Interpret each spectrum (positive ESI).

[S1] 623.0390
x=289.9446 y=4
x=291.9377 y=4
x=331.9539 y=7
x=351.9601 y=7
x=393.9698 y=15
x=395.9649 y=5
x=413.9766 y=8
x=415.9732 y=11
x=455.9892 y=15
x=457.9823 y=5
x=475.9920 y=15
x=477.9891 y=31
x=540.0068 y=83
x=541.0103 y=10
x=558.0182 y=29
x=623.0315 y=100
Likely inorganic or metal-containing ion. This scan alone may not settle the call. RT = 6.4 min

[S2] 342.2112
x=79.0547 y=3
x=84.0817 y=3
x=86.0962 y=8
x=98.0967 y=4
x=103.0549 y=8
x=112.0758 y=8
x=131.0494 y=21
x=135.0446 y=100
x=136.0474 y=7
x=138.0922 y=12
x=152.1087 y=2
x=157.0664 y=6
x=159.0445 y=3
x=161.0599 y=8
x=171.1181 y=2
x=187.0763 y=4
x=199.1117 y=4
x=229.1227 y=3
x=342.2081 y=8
The ion is C21H28NO3+. Class: Benzodioxoles. This scan alone may not settle the call. RT = 6.7 min.
Assigned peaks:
- 86.0962 C5H12N+
- 103.0549 C8H7+
- 112.0758 C6H10NO+
- 131.0494 C9H7O+
- 135.0446 C8H7O2+
- 138.0922 C8H12NO+
- 161.0599 C10H9O2+ loss of C11H19NO
- 199.1117 C14H15O+ loss of C7H13NO2
- 342.2081 C21H28NO3+ (precursor)

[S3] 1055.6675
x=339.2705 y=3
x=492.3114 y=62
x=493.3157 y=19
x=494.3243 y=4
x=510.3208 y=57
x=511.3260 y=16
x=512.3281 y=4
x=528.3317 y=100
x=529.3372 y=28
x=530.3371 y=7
Tentative composition C62H91N2O12+. RT = 6.2 min

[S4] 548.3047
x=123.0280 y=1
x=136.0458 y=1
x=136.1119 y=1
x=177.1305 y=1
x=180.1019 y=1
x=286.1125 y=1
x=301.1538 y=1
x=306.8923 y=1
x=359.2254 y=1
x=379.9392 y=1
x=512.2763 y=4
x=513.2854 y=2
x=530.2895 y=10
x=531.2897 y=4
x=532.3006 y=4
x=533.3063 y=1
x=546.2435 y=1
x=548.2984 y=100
Tentatively Prostaglandin E2 p-benzamidophenyl ester, CCCCCC(O)C=CC1C(O)CC(=O)C1CC=CCCCC(=O)Oc1ccc(NC(=O)c2ccccc2)cc1 (C33H41NO6, [M+H]+). This scan alone may not settle the call. RT = 5.9 min.
Candidates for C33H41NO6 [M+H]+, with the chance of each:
- Prostaglandin E2 p-benzamidophenyl ester, CCCCCC(O)C=CC1C(O)CC(=O)C1CC=CCCCC(=O)Oc1ccc(NC(=O)c2ccccc2)cc1 (68%)
- none of these (32%)
Assigned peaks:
- 123.0280 C3H7O5+
- 136.1119 C9H14N+
- 180.1019 C10H14NO2+
- 301.1538 C22H21O+
- 512.2763 C33H38NO4+ loss of 2 H2O
- 530.2895 C33H40NO5+ loss of H2O
- 548.2984 C33H42NO6+ (precursor)

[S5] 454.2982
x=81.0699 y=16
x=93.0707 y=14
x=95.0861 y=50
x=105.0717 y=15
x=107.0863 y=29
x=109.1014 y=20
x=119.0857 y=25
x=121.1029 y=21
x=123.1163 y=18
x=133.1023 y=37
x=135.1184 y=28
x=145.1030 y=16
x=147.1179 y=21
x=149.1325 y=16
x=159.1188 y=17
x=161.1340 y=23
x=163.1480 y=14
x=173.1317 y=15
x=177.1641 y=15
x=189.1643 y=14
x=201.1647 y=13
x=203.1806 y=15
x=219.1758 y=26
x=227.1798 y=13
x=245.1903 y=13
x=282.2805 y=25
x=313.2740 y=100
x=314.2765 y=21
A weak lead: LPE 16:0, C21H44NO7P, [M+H]+. This scan alone may not settle the call. RT = 6.5 min.
Assigned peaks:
- 81.0699 C6H9+
- 93.0707 C7H9+
- 95.0861 C7H11+
- 107.0863 C8H11+
- 109.1014 C8H13+
- 119.0857 C9H11+
- 123.1163 C9H15+
- 133.1023 C10H13+
- 147.1179 C11H15+
- 149.1325 C11H17+
- 163.1480 C12H19+
- 173.1317 C13H17+
- 177.1641 C13H21+
- 189.1643 C14H21+
- 201.1647 C15H21+
- 203.1806 C15H23+
- 227.1798 C17H23+
- 245.1903 C17H25O+
- 282.2805 C18H36NO+ loss of C3H9O6P
- 313.2740 C19H37O3+ loss of C2H8NO4P

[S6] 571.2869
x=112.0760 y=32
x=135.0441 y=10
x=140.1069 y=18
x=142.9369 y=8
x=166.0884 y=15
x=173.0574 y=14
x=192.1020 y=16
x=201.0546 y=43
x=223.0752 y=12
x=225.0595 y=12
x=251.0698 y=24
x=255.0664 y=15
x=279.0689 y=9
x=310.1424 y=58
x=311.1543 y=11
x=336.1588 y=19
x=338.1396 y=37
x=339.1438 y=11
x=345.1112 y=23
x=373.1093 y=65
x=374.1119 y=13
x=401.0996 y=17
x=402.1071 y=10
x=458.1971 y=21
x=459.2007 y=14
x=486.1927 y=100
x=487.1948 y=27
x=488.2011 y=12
[M+H]+ of C34H38N2O6; a weak lead is O=C(C1C=CC(c2ccc3c(c2)OCO3)C(C=Cc2ccc3c(c2)OCO3)C1C(=O)N1CCCCC1)N1CCCCC1 or something close to it. Class: Benzodioxoles. RT = 6.7 min.
Candidates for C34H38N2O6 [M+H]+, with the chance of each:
- O=C(C1C=CC(c2ccc3c(c2)OCO3)C(C=Cc2ccc3c(c2)OCO3)C1C(=O)N1CCCCC1)N1CCCCC1 (29%)
- O=C(C1C=CC(c2ccc3c(c2)OCO3)C(C(=O)N2CCCCC2)C1C=Cc1ccc2c(c1)OCO2)N1CCCCC1 (13%)
- Pipercyclobutanamide A(rel), O=C(C=CC1C(C=Cc2ccc3c(c2)OCO3)C(C(=O)N2CCCCC2)C1c1ccc2c(c1)OCO2)N1CCCCC1 (5%)
- O=C(C=CC1C(c2ccc3c(c2)OCO3)C=CC(C(=O)N2CCCCC2)C1c1ccc2c(c1)OCO2)N1CCCCC1 (5%)
- O=C(C1C(C=Cc2ccc3c(c2)OCO3)C(C=Cc2ccc3c(c2)OCO3)C1C(=O)N1CCCCC1)N1CCCCC1 (3%)
- none of these (45%)
Assigned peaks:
- 112.0760 C6H10NO+
- 135.0441 C8H7O2+
- 140.1069 C8H14NO+
- 173.0574 C11H9O2+
- 192.1020 C11H14NO2+
- 201.0546 C12H9O3+
- 223.0752 C15H11O2+
- 251.0698 C16H11O3+
- 310.1424 C19H20NO3+
- 311.1543 C22H19N2+
- 336.1588 C21H22NO3+
- 345.1112 C22H17O4+
- 373.1093 C23H17O5+ loss of C11H22N2O
- 401.0996 C24H17O6+ loss of C10H22N2
- 458.1971 C28H28NO5+ loss of C6H11NO
- 459.2007 C31H27N2O2+ loss of C3H12O4
- 486.1927 C29H28NO6+ loss of C5H11N

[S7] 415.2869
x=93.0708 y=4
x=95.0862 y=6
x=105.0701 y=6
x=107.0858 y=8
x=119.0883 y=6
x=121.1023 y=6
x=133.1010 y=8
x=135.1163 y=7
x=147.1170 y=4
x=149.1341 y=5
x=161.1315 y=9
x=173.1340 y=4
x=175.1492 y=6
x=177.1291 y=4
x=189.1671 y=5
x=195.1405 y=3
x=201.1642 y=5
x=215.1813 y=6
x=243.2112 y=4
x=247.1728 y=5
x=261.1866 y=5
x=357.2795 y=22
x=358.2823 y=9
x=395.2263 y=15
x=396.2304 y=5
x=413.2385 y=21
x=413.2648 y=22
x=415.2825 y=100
[M+Na]+ of C24H40O4; probably Deoxycholic acid, CC(CCC(=O)O)C1CCC2C3CCC4CC(O)CCC4(C)C3CC(O)C12C or a near isomer. Class: Steroids and steroid derivatives. This scan alone may not settle the call. RT = 6.0 min.
Candidates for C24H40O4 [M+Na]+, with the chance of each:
- Deoxycholic acid, CC(CCC(=O)O)C1CCC2C3CCC4CC(O)CCC4(C)C3CC(O)C12C (15%)
- CC(CCC(=O)O)C1CCC2C3CCC4CC(O)CCC4(C)C3C(O)CC12C (5%)
- CC(CCC(=O)O)C1CC(O)C2C3CCC4CC(O)CCC4(C)C3CCC12C (5%)
- Isodeoxycholic acid, CC(CCC(=O)O)C1CCC2C3C(O)CC4CCCCC4(C)C3CC(O)C12C (4%)
- COC(=O)CC(C)C1CCC2C3C(O)CC4CC(O)CCC4(C)C3CCC12C (3%)
- none of these (68%)
Assigned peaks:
- 93.0708 C7H9+
- 95.0862 C7H11+
- 105.0701 C8H9+
- 107.0858 C8H11+
- 121.1023 C9H13+
- 133.1010 C10H13+
- 135.1163 C10H15+
- 147.1170 C11H15+
- 161.1315 C12H17+
- 175.1492 C13H19+
- 201.1642 C15H21+
- 243.2112 C18H27+ loss of C6H13NaO4
- 261.1866 C17H25O2+ loss of C7H15NaO2
- 357.2795 C24H37O2+ loss of H3NaO2
- 415.2825 C24H40NaO4+ (precursor)

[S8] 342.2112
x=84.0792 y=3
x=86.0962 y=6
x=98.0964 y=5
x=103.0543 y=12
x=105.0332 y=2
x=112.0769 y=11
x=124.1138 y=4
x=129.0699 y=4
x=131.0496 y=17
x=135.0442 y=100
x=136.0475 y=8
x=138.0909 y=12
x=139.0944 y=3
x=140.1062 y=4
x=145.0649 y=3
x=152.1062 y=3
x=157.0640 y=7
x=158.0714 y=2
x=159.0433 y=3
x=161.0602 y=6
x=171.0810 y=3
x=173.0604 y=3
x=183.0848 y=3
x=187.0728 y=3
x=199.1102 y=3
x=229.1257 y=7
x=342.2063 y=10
The ion is C21H28NO3+. Class: Benzodioxoles. This scan alone may not settle the call. RT = 6.7 min.
Assigned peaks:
- 86.0962 C5H12N+
- 98.0964 C6H12N+
- 103.0543 C8H7+
- 112.0769 C6H10NO+
- 131.0496 C9H7O+
- 135.0442 C8H7O2+
- 138.0909 C8H12NO+
- 157.0640 C11H9O+ loss of C10H19NO2
- 161.0602 C10H9O2+ loss of C11H19NO
- 342.2063 C21H28NO3+ (precursor)

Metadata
Source: Homo sapiens
Instrument: maXis
Preparation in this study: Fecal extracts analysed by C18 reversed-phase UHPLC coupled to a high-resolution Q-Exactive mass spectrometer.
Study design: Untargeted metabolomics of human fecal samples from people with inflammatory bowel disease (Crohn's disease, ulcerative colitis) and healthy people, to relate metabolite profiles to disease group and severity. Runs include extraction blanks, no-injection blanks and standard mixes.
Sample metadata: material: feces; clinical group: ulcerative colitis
Project: IBD Severity Part 2 Human Samples
